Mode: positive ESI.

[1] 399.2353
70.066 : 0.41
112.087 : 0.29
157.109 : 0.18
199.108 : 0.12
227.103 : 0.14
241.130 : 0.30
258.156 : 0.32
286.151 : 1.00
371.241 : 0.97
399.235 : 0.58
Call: Tentative composition C17H31N6O5+. Confidence 0.54. tR 2.5 min.

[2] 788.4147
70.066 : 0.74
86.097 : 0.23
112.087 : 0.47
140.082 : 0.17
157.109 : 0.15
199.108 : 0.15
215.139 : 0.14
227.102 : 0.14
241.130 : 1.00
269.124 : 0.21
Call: Ion C33H58N9O13+, likely [M+H]+ of C33H57N9O13; structure open. Class: Polypeptides. Confidence 0.82. tR 2.6 min.

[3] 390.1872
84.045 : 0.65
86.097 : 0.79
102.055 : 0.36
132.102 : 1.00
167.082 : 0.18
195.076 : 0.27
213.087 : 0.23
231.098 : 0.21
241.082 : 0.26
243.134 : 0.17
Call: Tentatively Glu-Glu-Leu, CC(C)CC(NC(=O)C(CCC(=O)O)NC(=O)C(N)CCC(=O)O)C(=O)O or a related isomer (C16H27N3O8, [M+H]+). Class: Polypeptides. Confidence 0.52. tR 2.6 min.
Structure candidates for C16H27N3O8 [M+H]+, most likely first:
Glu-Glu-Leu, CC(C)CC(NC(=O)C(CCC(=O)O)NC(=O)C(N)CCC(=O)O)C(=O)O (0.34)
Glu-Glu-Ile, CCC(C)C(NC(=O)C(CCC(=O)O)NC(=O)C(N)CCC(=O)O)C(=O)O (0.10)
not listed (0.56)

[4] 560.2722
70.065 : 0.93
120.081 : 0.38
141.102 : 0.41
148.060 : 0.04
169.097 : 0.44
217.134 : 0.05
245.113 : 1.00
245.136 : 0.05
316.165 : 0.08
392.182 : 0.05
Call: Likely CC(N)C(=O)N1CCCC1C(=O)NC(Cc1ccccc1)C(=O)N1CCCC1C(=O)NC(CCC(=O)O)C(=O)O or a close isomer (C27H37N5O8, [M+H]+). Class: Polypeptides. Confidence 0.77. tR 2.6 min.
Structure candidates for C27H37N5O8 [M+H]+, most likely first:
CC(N)C(=O)N1CCCC1C(=O)NC(Cc1ccccc1)C(=O)N1CCCC1C(=O)NC(CCC(=O)O)C(=O)O (0.77)
not listed (0.23)

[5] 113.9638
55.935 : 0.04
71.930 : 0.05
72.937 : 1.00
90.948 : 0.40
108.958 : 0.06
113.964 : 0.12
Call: Likely inorganic or metal-containing ion. Confidence 0.80. tR 2.6 min.

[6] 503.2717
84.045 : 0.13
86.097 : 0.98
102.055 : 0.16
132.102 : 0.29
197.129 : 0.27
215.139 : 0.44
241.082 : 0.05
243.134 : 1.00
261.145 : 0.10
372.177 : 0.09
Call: Tentatively CC(C)CC(N)C(=O)NC(CCC(=O)O)C(=O)NC(CCC(=O)O)C(=O)NC(CC(C)C)C(=O)O or a related isomer (C22H38N4O9, [M+H]+). Class: Polypeptides. Confidence 0.52. tR 2.6 min.
Structure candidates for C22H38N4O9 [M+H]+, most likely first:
CC(C)CC(N)C(=O)NC(CCC(=O)O)C(=O)NC(CCC(=O)O)C(=O)NC(CC(C)C)C(=O)O (0.34)
not listed (0.66)

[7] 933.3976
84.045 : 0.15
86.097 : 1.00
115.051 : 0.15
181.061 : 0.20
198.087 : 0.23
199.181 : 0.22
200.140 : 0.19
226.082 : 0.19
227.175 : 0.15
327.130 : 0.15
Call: By mass alone: 115.051 C4H7N2O2+, 86.097 C5H12N+, 84.045 C4H6NO+. Possible markers: 86.097 (leucine or isoleucine immonium), 84.045 (glutamate or glutamine fragment). tR 2.7 min.

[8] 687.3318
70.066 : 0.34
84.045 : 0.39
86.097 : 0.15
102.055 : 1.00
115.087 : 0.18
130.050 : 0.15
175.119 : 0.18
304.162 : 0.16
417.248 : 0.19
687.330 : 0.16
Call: By mass alone: 102.055 C4H8NO2+, 84.045 C4H6NO+, 70.066 C4H8N+. Possible markers: 84.045 (glutamate or glutamine fragment), 70.066 (proline immonium). tR 2.7 min.

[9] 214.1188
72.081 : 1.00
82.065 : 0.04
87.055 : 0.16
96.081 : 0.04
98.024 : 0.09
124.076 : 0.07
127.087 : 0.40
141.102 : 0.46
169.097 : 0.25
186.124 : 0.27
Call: Composition C9H16N3O3+; not identified further. Class: Carboxylic acids and derivatives. Confidence 0.97. tR 2.7 min.
Structure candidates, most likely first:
Asn-Val, CC(C)C(NC(=O)C(N)CC(N)=O)C(=O)O as [M+H-H2O]+ (0.22)
2-[(2S,5S)-3,6-dioxo-5-propan-2-ylpiperazin-2-yl]acetamide, CC(C)C1NC(=O)C(CC(N)=O)NC1=O as [M+H]+ (in silico) (0.13)
not listed (0.65)

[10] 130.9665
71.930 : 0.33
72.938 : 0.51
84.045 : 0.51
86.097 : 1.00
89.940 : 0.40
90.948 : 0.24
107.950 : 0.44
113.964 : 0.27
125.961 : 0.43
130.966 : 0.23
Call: Likely iron adduct ion: FeC2H5NO2+. Confidence 0.97. tR 2.8 min.

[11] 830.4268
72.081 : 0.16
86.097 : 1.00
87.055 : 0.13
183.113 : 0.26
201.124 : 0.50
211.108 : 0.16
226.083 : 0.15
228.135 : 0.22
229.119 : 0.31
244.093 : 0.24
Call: Tentative composition C35H60N9O14+. Confidence 0.82. tR 2.9 min.

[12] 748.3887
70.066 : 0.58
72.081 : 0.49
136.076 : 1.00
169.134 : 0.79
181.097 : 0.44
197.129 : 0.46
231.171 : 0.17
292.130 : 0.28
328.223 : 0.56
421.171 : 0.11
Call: Tentatively CC(C)CC(NC(=O)C(NC(=O)C1CCCN1C(=O)C(CCC(=O)O)NC(=O)C(CCC(N)=O)NC(=O)C(N)Cc1ccc(O)cc1)C(C)C)C(=O)O or a related isomer (C35H53N7O11, [M+H]+). Class: Carboxylic acids and derivatives. Confidence 0.54. tR 3.0 min.
Structure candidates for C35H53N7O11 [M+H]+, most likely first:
CC(C)CC(NC(=O)C(NC(=O)C1CCCN1C(=O)C(CCC(=O)O)NC(=O)C(CCC(N)=O)NC(=O)C(N)Cc1ccc(O)cc1)C(C)C)C(=O)O (0.54)
not listed (0.46)

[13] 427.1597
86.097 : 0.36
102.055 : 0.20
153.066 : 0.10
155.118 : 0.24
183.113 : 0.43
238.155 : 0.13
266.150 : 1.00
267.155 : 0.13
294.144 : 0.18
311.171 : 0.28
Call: By mass alone: 155.118 C8H15N2O+, 102.055 C4H8NO2+, 86.097 C5H12N+. Possible markers: 86.097 (leucine or isoleucine immonium). tR 3.1 min.

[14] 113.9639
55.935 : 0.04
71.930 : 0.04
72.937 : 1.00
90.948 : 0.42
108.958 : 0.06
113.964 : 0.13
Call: Likely iron adduct ion: FeC2H4NO+. Confidence 0.97. tR 3.1 min.

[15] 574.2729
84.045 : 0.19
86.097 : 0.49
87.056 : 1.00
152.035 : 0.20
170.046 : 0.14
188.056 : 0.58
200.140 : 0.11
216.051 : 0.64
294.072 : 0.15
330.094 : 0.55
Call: Candidate ion formulas, none certain: C24H40N5O11+ 0.32. By mass alone: 87.056 C3H7N2O+, 86.097 C5H12N+, 84.045 C4H6NO+. Possible markers: 86.097 (leucine or isoleucine immonium), 84.045 (glutamate or glutamine fragment). tR 3.3 min.

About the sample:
Sample origin: Pseudomonas psychrophila
Instrument: Q Exactive
Preparation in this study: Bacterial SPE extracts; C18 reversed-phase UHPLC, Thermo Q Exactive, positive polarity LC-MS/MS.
Method: C18 RP, positive, Q Exactive
Dataset: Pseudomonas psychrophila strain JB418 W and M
